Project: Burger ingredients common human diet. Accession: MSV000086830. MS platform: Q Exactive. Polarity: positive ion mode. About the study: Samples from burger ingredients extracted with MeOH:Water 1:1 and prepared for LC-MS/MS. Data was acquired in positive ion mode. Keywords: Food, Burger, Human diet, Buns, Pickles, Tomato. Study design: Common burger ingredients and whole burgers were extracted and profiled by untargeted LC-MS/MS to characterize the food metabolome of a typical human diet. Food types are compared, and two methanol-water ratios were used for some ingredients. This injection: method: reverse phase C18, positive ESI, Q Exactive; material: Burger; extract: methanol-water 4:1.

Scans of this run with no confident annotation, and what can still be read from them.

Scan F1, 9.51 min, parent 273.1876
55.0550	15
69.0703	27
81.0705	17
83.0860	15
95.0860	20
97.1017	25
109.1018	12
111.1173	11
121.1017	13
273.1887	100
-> Fragments with one fitting formula: 111.1173 C8H15+, 109.1018 C8H13+, 97.1017 C7H13+, 95.0860 C7H11+, 83.0860 C6H11+, 81.0705 C6H9+, 69.0703 C5H9+.

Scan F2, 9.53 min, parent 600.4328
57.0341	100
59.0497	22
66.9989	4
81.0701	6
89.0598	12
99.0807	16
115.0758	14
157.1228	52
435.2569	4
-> Likely formula C29H58O11 ([M+NH4]+, ion C29H62NO11+). Confidence 0.87.
Annotated peaks: 57.0341 = C3H5O+ | 59.0497 = C3H7O+ | 81.0701 = C6H9+ | 89.0598 = C4H9O2+ | 99.0807 = C6H11O+ | 115.0758 = C6H11O2+ | 157.1228 = C9H17O2+

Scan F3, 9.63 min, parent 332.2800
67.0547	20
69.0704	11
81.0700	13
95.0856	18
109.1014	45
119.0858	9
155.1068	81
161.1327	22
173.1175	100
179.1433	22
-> Likely formula C18H34O4 ([M+NH4]+, ion C18H38NO4+). Confidence 0.87.
Annotated peaks: 67.0547 = C5H7+ | 69.0704 = C5H9+ | 81.0700 = C6H9+ | 95.0856 = C7H11+ | 109.1014 = C8H13+ | 119.0858 = C9H11+ | 155.1068 = C9H15O2+ | 161.1327 = C12H17+ | 173.1175 = C9H17O3+ | 179.1433 = C12H19O+

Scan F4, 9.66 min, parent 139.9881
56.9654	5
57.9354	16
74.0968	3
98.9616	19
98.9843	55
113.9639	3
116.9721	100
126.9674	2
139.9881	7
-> Reads as inorganic or metal-containing ion. Confidence 0.80.

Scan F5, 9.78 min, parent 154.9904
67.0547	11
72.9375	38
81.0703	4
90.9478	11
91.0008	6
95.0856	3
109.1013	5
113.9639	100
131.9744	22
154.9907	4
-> Reads as inorganic or metal-containing ion. Confidence 0.80.

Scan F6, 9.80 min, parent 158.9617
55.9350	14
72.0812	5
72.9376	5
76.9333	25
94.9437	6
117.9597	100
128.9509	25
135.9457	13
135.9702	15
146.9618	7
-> Reads as inorganic or metal-containing ion. Confidence 0.80.

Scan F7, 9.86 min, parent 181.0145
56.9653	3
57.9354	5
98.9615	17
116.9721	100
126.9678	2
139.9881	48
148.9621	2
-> Reads as inorganic or metal-containing ion. Confidence 0.80.

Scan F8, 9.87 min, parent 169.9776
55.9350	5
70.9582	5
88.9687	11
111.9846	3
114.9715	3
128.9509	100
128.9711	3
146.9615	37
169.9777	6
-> Reads as inorganic or metal-containing ion. Confidence 0.80.

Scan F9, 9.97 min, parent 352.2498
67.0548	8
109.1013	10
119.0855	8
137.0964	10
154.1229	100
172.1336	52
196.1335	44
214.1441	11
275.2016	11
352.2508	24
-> Ranked ion formulas (unconfirmed): C20H34NO4+ (score 0.86, explains 100%). Under C20H34NO4+: fragments: 275.2016 C18H27O2+, 214.1441 C11H20NO3+, 196.1335 C11H18NO2+, 172.1336 C9H18NO2+, 154.1229 C9H16NO+, 137.0964 C9H13O+, 119.0855 C9H11+, 109.1013 C8H13+, 67.0548 C5H7+.

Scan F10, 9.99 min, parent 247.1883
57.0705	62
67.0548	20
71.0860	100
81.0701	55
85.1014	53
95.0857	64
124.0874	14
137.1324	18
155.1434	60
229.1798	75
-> Fragments with one fitting formula: 124.0874 C6H10N3+.

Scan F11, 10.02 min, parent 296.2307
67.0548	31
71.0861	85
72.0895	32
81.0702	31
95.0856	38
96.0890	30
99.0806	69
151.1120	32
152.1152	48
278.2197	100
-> Ion formula C18H31O3+; adduct and structure open. What was isolated is the M+1 isotope of that ion.

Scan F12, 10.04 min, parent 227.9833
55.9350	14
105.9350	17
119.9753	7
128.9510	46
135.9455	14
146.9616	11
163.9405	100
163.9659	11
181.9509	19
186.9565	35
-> Reads as inorganic or metal-containing ion. Confidence 0.80.

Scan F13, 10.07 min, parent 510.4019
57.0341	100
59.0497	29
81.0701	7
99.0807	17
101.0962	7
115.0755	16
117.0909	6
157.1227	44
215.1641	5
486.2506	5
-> Likely formula C26H52O8 ([M+NH4]+, ion C26H56NO8+). Confidence 0.74.
Annotated peaks: 57.0341 = C3H5O+ | 59.0497 = C3H7O+ | 81.0701 = C6H9+ | 99.0807 = C6H11O+ | 101.0962 = C6H13O+ | 115.0755 = C6H11O2+ | 117.0909 = C6H13O2+ | 157.1227 = C9H17O2+ | 215.1641 = C12H23O3+
Structure candidates for C26H52O8 [M+NH4]+, most likely first: C=CCOCC(C)OCC(C)OCC(C)OCC(C)OCC(C)OCC(C)OCC(C)OCC (in silico) (0.08) | C=CCOC(C)COC(C)COC(C)COC(C)COC(C)COC(C)COC(C)COCC (in silico) (0.04) | none of these (0.88)

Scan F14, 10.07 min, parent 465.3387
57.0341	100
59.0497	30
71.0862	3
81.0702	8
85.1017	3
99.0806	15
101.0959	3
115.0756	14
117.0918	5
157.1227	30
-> Fragments with one fitting formula: 157.1227 C9H17O2+, 115.0756 C6H11O2+, 99.0806 C6H11O+, 81.0702 C6H9+, 59.0497 C3H7O+, 57.0341 C3H5O+. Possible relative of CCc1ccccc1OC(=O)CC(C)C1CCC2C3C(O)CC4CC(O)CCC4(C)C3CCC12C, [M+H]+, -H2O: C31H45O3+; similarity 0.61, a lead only.

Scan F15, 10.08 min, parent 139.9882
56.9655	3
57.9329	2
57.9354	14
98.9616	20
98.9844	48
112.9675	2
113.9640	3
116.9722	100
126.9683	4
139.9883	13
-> Reads as inorganic or metal-containing ion. Confidence 0.80.

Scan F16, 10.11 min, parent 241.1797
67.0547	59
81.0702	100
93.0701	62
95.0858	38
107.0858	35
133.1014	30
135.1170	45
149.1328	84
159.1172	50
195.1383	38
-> A weak lead: FA 12:2;O ethyl ester, C14H24O3, [M+H]+. Confidence 0.57.
Annotated peaks: 67.0547 = C5H7+ | 81.0702 = C6H9+ | 93.0701 = C7H9+ | 95.0858 = C7H11+ | 107.0858 = C8H11+ | 135.1170 = C10H15+ | 149.1328 = C11H17+ (C3H8O3 lost) | 159.1172 = C12H15+ (C2H10O3 lost) | 195.1383 = C12H19O2+ (C2H6O lost)

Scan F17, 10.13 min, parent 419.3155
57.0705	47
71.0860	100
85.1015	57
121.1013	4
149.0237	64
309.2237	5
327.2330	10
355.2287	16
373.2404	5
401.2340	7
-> Ranked ion formulas (unconfirmed): C26H43O4+ (score 0.78, explains 62%). Top candidate: [M+H]+ of C26H42O4. Under C26H43O4+: peaks explained: 149.0237 C8H5O3+, 121.1013 C9H13+, 85.1015 C6H13+, 71.0860 C5H11+, 57.0705 C4H9+.

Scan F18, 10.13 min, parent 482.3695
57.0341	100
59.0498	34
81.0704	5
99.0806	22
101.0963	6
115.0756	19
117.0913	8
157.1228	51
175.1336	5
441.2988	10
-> Likely formula C24H48O8 ([M+NH4]+, ion C24H52NO8+). Class: Organooxygen compounds. Confidence 0.87.
Annotated peaks: 57.0341 = C3H5O+ | 59.0498 = C3H7O+ | 81.0704 = C6H9+ | 99.0806 = C6H11O+ | 101.0963 = C6H13O+ | 115.0756 = C6H11O2+ | 117.0913 = C6H13O2+ | 157.1228 = C9H17O2+ | 175.1336 = C9H19O3+
Structure candidates for C24H48O8 [M+NH4]+, most likely first: C=CCOCC(C)OCC(C)OCC(C)OCC(C)OCC(C)OCC(C)OCC(C)O (in silico) (0.22) | none of these (0.78)

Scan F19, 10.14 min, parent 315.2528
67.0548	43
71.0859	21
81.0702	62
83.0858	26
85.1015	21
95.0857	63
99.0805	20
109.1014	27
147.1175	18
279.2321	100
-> Likely formula C18H34O4 ([M+H]+, ion C18H35O4+). Class: Fatty Acyls. Confidence 0.93.
Annotated peaks: 67.0548 = C5H7+ | 71.0859 = C5H11+ | 81.0702 = C6H9+ | 83.0858 = C6H11+ | 85.1015 = C6H13+ | 95.0857 = C7H11+ | 99.0805 = C6H11O+ | 109.1014 = C8H13+ | 147.1175 = C11H15+ | 279.2321 = C18H31O2+ (2 H2O lost)

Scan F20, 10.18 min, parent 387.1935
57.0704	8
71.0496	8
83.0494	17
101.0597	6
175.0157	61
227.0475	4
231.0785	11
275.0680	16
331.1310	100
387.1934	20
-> Ion formula probably C21H27N2O5+.

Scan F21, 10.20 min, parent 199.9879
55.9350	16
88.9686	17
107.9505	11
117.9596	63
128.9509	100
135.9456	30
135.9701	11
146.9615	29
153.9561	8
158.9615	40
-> Reads as inorganic or metal-containing ion. Confidence 0.80.

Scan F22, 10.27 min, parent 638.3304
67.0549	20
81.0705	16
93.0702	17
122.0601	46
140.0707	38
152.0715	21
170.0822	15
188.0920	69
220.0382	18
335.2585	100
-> [M+H]+ of C29H52NO12P; a weak lead is Hexosyl LPE 18:3, CCC=CCC=CCC=CCCCCCCCC(=O)OC(CO)COP(=O)(O)OCCNC1OC(CO)C(O)C(O)C1O or something close to it. Confidence 0.57.
Annotated peaks: 67.0549 = C5H7+ | 81.0705 = C6H9+ | 93.0702 = C7H9+ | 122.0601 = C7H8NO+ | 140.0707 = C7H10NO2+ | 152.0715 = C8H10NO2+ | 170.0822 = C8H12NO3+ | 188.0920 = C8H14NO4+ | 220.0382 = C7H11NO5P+ | 335.2585 = C21H35O3+

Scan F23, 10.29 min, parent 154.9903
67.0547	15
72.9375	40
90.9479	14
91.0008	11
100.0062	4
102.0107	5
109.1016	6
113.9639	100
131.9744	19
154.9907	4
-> Likely iron adduct ion: FeC4H7N2O+. Confidence 0.86.

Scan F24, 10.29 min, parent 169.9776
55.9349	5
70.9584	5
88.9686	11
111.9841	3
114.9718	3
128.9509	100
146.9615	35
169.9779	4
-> Reads as inorganic or metal-containing ion. Confidence 0.80.

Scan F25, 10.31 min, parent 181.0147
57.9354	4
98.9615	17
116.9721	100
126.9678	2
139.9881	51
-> Reads as inorganic or metal-containing ion. Confidence 0.80.

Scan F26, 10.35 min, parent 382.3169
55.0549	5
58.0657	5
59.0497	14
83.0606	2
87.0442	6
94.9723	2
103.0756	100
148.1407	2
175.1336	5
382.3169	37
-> Ion formula probably C19H44NO6+. Confidence 0.59.
Annotated peaks: 55.0549 = C4H7+ | 59.0497 = C3H7O+ | 87.0442 = C4H7O2+ | 103.0756 = C5H11O2+ | 175.1336 = C9H19O3+ | 382.3169 = C19H44NO6+ (precursor)
Structure candidates for C19H40O6 [M+NH4]+, most likely first: CCCCCCCCOCCOCCOCCOCCOCCOC (0.40) | none of these (0.60)

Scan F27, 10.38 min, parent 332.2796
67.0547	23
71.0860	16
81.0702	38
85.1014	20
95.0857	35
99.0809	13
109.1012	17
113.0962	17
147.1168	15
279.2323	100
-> Likely formula C18H34O4 ([M+NH4]+, ion C18H38NO4+). Confidence 0.98.
Annotated peaks: 67.0547 = C5H7+ | 71.0860 = C5H11+ | 81.0702 = C6H9+ | 85.1014 = C6H13+ | 95.0857 = C7H11+ | 99.0809 = C6H11O+ | 109.1012 = C8H13+ | 113.0962 = C7H13O+ | 147.1168 = C11H15+ | 279.2323 = C18H31O2+ (2 H2O + NH3 lost)

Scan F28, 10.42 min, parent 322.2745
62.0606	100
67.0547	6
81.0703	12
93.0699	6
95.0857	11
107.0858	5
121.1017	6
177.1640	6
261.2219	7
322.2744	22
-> A weak lead: NAE 18:3, C20H35NO2, [M+H]+. Confidence 0.96.
Annotated peaks: 62.0606 = C2H8NO+ | 67.0547 = C5H7+ | 81.0703 = C6H9+ | 93.0699 = C7H9+ | 95.0857 = C7H11+ | 107.0858 = C8H11+ | 121.1017 = C9H13+ | 177.1640 = C13H21+ | 261.2219 = C18H29O+ (C2H7NO lost) | 322.2744 = C20H36NO2+ (precursor)

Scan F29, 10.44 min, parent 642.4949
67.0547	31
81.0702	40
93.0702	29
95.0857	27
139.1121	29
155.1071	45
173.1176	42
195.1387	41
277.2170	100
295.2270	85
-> Ranked ion formulas (unconfirmed): C36H68NO8+ (score 0.87, explains 100%). Under C36H68NO8+: assigned ions: 295.2270 C18H31O3+, 277.2170 C18H29O2+, 195.1387 C12H19O2+, 173.1176 C9H17O3+, 155.1071 C9H15O2+, 139.1121 C9H15O+, 95.0857 C7H11+, 93.0702 C7H9+, 81.0702 C6H9+, 67.0547 C5H7+.

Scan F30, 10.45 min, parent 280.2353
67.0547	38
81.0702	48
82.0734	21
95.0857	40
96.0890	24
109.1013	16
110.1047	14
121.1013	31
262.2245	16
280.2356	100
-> Ion formula C18H31O2+; adduct and structure open. What was isolated is the M+1 isotope of that ion. Confidence 0.98.
